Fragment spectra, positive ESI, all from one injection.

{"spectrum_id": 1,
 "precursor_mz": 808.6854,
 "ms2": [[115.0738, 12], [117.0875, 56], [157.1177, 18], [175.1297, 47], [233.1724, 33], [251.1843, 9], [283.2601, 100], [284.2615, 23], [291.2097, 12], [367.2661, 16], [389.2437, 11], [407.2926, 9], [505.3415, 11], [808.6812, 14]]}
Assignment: Tentative composition C45H94NO10+. This scan alone may not settle the call. Some main peaks are unassigned, so the spectrum may be mixed. Retention time: 590 s.

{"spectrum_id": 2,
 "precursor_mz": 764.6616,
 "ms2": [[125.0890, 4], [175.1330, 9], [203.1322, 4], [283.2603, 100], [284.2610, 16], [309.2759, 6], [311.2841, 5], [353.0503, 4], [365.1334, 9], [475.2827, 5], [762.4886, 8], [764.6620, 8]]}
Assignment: Tentative composition C43H90NO9+. This scan alone may not settle the call. Some main peaks are unassigned, so the spectrum may be mixed. Retention time: 591 s.

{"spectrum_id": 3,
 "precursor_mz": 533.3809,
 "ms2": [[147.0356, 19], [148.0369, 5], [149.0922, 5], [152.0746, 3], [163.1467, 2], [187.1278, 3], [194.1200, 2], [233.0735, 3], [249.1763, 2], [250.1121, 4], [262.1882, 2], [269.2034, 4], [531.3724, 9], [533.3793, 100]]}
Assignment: Tentative composition C30H54NaO6+. This ion alone may not settle the call. Retention time: 594 s.

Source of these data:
Sample origin: Homo sapiens
Acquired on: maXis
Study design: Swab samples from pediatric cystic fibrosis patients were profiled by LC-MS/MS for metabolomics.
Clinical group: pediatric cystic fibrosis
Method: maXis LC-MS/MS
Data set: Pediatric CF samples
Tags: Cystic fibrosis, pediatric
